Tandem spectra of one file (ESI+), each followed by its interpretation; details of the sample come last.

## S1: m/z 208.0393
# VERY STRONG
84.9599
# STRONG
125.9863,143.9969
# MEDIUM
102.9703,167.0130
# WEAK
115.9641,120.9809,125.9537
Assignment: Likely calcium adduct ion: CaC7H10N3O2+. RT = 393 s

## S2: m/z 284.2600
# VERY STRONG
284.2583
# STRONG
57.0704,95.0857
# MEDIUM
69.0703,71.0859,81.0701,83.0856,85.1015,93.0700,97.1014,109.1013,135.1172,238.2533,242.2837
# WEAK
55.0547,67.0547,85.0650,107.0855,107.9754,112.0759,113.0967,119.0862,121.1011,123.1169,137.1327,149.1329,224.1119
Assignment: Ion formula probably C17H34NO2+. RT = 393 s.
Peaks: 55.0547 = C4H7+ | 57.0704 = C4H9+ | 67.0547 = C5H7+ | 69.0703 = C5H9+ | 71.0859 = C5H11+ | 81.0701 = C6H9+ | 83.0856 = C6H11+ | 85.0650 = C5H9O+ | 85.1015 = C6H13+ | 93.0700 = C7H9+ | 95.0857 = C7H11+ | 97.1014 = C7H13+ | 107.0855 = C8H11+ | 109.1013 = C8H13+ | 112.0759 = C6H10NO+ | 113.0967 = C7H13O+ | 119.0862 = C9H11+ | 121.1011 = C9H13+ | 123.1169 = C9H15+ | 135.1172 = C10H15+ | 137.1327 = C10H17+ | 149.1329 = C11H17+ | 238.2533 = C16H32N+ | 284.2583 = precursor

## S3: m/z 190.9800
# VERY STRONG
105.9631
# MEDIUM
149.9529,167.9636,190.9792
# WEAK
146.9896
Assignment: Likely inorganic or metal-containing ion. RT = 393 s

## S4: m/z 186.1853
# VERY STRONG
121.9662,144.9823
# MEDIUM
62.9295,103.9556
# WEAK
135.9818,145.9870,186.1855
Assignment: Ion formula probably C11H24NO+. This spectrum alone may not be enough to confirm it. Some main peaks are unassigned, so the spectrum may be mixed. RT = 395 s

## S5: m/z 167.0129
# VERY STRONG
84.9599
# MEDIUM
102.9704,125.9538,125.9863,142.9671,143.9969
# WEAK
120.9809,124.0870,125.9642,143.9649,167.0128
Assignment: Likely inorganic or metal-containing ion. RT = 395 s

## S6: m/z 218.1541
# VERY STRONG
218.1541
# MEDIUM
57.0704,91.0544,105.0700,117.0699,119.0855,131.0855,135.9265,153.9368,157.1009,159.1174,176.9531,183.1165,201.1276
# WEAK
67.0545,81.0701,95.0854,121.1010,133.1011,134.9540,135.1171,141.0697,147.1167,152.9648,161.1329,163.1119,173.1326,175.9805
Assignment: Ion formula probably C14H20NO+. RT = 396 s.
Peaks: 57.0704 = C4H9+ | 67.0545 = C5H7+ | 81.0701 = C6H9+ | 91.0544 = C7H7+ | 95.0854 = C7H11+ | 105.0700 = C8H9+ | 117.0699 = C9H9+ | 119.0855 = C9H11+ | 121.1010 = C9H13+ | 131.0855 = C10H11+ | 133.1011 = C10H13+ | 135.1171 = C10H15+ | 141.0697 = C11H9+ | 147.1167 = C11H15+ | 157.1009 = C12H13+ | 159.1174 = C12H15+ | 161.1329 = C12H17+ | 163.1119 = C11H15O+ | 173.1326 = C13H17+ | 183.1165 = C14H15+ | 201.1276 = C14H17O+ | 218.1541 = precursor

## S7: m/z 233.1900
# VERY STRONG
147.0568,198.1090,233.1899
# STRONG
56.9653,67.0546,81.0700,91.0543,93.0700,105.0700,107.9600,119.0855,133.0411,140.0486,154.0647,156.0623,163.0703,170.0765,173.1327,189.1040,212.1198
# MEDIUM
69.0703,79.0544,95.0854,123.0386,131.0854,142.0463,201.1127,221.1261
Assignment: Ion formula probably C16H25O+. Some main peaks are unassigned, so the spectrum may be mixed. RT = 396 s

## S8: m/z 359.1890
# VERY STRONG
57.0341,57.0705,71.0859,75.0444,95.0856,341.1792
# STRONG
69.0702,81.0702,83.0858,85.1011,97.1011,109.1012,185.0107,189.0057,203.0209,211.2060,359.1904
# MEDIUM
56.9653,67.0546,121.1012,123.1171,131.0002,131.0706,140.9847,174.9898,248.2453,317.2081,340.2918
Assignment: Neutral losses: H2O to 341.1792. By mass alone: 131.0706 C6H11O3+, 123.1171 C9H15+, 121.1012 C9H13+, 109.1012 C8H13+, 97.1011 C7H13+, 95.0856 C7H11+, 85.1011 C6H13+, 83.0858 C6H11+, 81.0702 C6H9+, 75.0444 C3H7O2+, 71.0859 C5H11+, 69.0702 C5H9+, 67.0546 C5H7+, 57.0705 C4H9+, 57.0341 C3H5O+. No formula scored well. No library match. RT = 397 s

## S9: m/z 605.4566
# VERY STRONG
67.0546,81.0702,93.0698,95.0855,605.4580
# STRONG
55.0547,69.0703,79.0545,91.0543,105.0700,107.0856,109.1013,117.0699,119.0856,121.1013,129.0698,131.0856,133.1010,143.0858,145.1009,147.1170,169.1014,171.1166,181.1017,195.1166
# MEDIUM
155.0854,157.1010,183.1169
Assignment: Ion formula probably C40H61O4+. RT = 397 s.
Peaks: 55.0547 = C4H7+ | 67.0546 = C5H7+ | 69.0703 = C5H9+ | 79.0545 = C6H7+ | 81.0702 = C6H9+ | 91.0543 = C7H7+ | 93.0698 = C7H9+ | 95.0855 = C7H11+ | 105.0700 = C8H9+ | 107.0856 = C8H11+ | 109.1013 = C8H13+ | 117.0699 = C9H9+ | 119.0856 = C9H11+ | 121.1013 = C9H13+ | 129.0698 = C10H9+ | 131.0856 = C10H11+ | 133.1010 = C10H13+ | 143.0858 = C11H11+ | 145.1009 = C11H13+ | 147.1170 = C11H15+ | 155.0854 = C12H11+ | 157.1010 = C12H13+ | 169.1014 = C13H13+ | 171.1166 = C13H15+ | 181.1017 = C14H13+ | 183.1169 = C14H15+ | 195.1166 = C15H15+ | 605.4580 = precursor

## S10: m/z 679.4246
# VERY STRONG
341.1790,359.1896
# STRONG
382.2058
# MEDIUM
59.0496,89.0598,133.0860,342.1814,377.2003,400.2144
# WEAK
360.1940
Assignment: By mass alone: 133.0860 C6H13O3+, 89.0598 C4H9O2+, 59.0496 C3H7O+. No formula scored well. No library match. RT = 398 s

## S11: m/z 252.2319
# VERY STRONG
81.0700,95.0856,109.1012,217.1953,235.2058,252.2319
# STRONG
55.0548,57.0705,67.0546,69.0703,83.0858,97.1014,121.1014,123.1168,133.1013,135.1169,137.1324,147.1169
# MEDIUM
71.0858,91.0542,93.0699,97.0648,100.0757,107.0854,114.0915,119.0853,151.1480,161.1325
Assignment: Tentatively the lipid FA 16:2 amide (C16H29NO, [M+H]+). RT = 398 s.
Peaks: 55.0548 = C4H7+ | 57.0705 = C4H9+ | 67.0546 = C5H7+ | 69.0703 = C5H9+ | 71.0858 = C5H11+ | 81.0700 = C6H9+ | 83.0858 = C6H11+ | 91.0542 = C7H7+ | 93.0699 = C7H9+ | 95.0856 = C7H11+ | 97.0648 = C6H9O+ | 97.1014 = C7H13+ | 100.0757 = C5H10NO+ | 107.0854 = C8H11+ | 109.1012 = C8H13+ | 114.0915 = C6H12NO+ | 119.0853 = C9H11+ | 121.1014 = C9H13+ | 123.1168 = C9H15+ | 133.1013 = C10H13+ | 135.1169 = C10H15+ | 137.1324 = C10H17+ | 151.1480 = C11H19+ | 217.1953 = C16H25+ | 235.2058 = C16H27O+ | 252.2319 = precursor

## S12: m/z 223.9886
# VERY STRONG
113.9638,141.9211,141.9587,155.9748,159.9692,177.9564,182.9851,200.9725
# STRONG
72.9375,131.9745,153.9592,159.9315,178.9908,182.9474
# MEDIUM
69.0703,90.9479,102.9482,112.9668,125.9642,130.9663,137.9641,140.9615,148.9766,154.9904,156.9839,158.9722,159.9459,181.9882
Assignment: Likely inorganic or metal-containing ion. RT = 399 s

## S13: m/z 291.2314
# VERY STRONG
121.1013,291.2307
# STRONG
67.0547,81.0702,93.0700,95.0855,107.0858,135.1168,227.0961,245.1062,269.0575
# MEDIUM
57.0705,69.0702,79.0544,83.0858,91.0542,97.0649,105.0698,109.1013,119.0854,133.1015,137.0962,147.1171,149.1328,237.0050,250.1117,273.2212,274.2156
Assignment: The ion is C19H31O2+. A better scan would help confirm this. RT = 399 s.
Peaks: 57.0705 = C4H9+ | 67.0547 = C5H7+ | 69.0702 = C5H9+ | 79.0544 = C6H7+ | 81.0702 = C6H9+ | 83.0858 = C6H11+ | 91.0542 = C7H7+ | 93.0700 = C7H9+ | 95.0855 = C7H11+ | 97.0649 = C6H9O+ | 105.0698 = C8H9+ | 107.0858 = C8H11+ | 109.1013 = C8H13+ | 119.0854 = C9H11+ | 121.1013 = C9H13+ | 133.1015 = C10H13+ | 135.1168 = C10H15+ | 137.0962 = C9H13O+ | 147.1171 = C11H15+ | 149.1328 = C11H17+ | 273.2212 = C19H29O+ | 291.2307 = precursor

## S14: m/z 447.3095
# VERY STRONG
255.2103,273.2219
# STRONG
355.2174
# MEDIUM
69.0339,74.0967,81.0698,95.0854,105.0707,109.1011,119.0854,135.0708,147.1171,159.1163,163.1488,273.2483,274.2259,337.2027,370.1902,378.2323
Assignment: Tentatively CC1COC2(OC3CC4C5CCC6CC(O)CCC6(C)C5CCC4(C)C3C2C)C(O)C1=O or a related isomer (C27H42O5, [M+H]+). RT = 399 s.
Candidates for C27H42O5 [M+H]+, with the chance of each: CC1COC2(OC3CC4C5CCC6CC(O)CCC6(C)C5CCC4(C)C3C2C)C(O)C1=O: 26% | CC1C2C(CC3C4CCC5CC(O)CCC5(C)C4CCC32C)OC12CCC(C(=O)O)CO2 (in silico): 5% | not listed: 69%
Peaks: 69.0339 = C4H5O+ | 81.0698 = C6H9+ | 95.0854 = C7H11+ | 105.0707 = C8H9+ | 109.1011 = C8H13+ | 119.0854 = C9H11+ | 147.1171 = C11H15+ | 159.1163 = C12H15+ | 163.1488 = C12H19+ | 255.2103 = C19H27+ | 273.2219 = C19H29O+ | 337.2027 = C19H29O5+

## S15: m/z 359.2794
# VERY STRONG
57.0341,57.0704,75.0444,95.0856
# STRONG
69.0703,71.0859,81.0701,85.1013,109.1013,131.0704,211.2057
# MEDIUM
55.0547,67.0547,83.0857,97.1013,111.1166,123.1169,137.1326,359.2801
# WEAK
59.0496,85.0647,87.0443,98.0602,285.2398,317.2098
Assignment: The ion is C20H39O5+. RT = 400 s.
Candidates, with the chance of each: [3-(2,3-dihydroxypropoxy)-2-hydroxypropyl] tetradecanoate, CCCCCCCCCCCCCC(=O)OCC(O)COCC(O)CO as [M+H-H2O]+: 27% | CCCCCCCCCCCCCC(=O)OC(CO)COCC(O)CO as [M+H-H2O]+: 6% | 2,3-dihydroxypropyl 2-tetradecyloxirane-2-carboxylate, CCCCCCCCCCCCCCC1(C(=O)OCC(O)CO)CO1 as [M+H]+: 4% | not listed: 63%
Peaks: 55.0547 = C4H7+ | 57.0341 = C3H5O+ | 57.0704 = C4H9+ | 67.0547 = C5H7+ | 69.0703 = C5H9+ | 71.0859 = C5H11+ | 75.0444 = C3H7O2+ | 81.0701 = C6H9+ | 83.0857 = C6H11+ | 85.1013 = C6H13+ | 95.0856 = C7H11+ | 97.1013 = C7H13+ | 109.1013 = C8H13+ | 111.1166 = C8H15+ | 123.1169 = C9H15+ | 131.0704 = C6H11O3+ | 137.1326 = C10H17+ | 211.2057 = C14H27O+ | 359.2801 = precursor

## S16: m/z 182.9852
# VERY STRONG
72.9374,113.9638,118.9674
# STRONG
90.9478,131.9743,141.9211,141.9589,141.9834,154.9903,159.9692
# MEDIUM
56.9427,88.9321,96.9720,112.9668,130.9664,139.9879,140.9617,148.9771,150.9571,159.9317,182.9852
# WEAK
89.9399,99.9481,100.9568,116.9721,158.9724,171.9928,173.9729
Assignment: Likely inorganic or metal-containing ion. RT = 401 s

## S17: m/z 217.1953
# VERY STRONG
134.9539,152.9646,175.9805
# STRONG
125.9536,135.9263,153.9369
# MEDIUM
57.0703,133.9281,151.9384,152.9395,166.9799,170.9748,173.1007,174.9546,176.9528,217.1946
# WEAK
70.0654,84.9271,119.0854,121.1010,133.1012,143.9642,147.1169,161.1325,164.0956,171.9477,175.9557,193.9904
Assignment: Ion formula probably C16H25+. A better scan would help confirm this. Some main peaks are unassigned, so the spectrum may be mixed. RT = 401 s

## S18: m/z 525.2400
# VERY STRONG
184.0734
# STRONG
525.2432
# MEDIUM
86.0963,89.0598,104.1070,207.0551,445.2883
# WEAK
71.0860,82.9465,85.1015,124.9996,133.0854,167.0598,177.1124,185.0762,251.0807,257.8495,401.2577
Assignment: By mass alone: 104.1070 C5H14NO+, 89.0598 C4H9O2+, 86.0963 C5H12N+. No formula scored well. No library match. RT = 402 s

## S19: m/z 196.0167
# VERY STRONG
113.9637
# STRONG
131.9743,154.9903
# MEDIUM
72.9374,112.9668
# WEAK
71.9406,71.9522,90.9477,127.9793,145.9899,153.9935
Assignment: Likely inorganic or metal-containing ion. RT = 402 s

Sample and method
Species: Mus musculus
Mass spectrometer: Q Exactive
Material: serum
Method: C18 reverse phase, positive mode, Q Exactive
Treatment: sleep deprivation
Extract: methanol-water (4:1)
Strain: C57BL/6N
Title: ONR Primary - plasma
MassIVE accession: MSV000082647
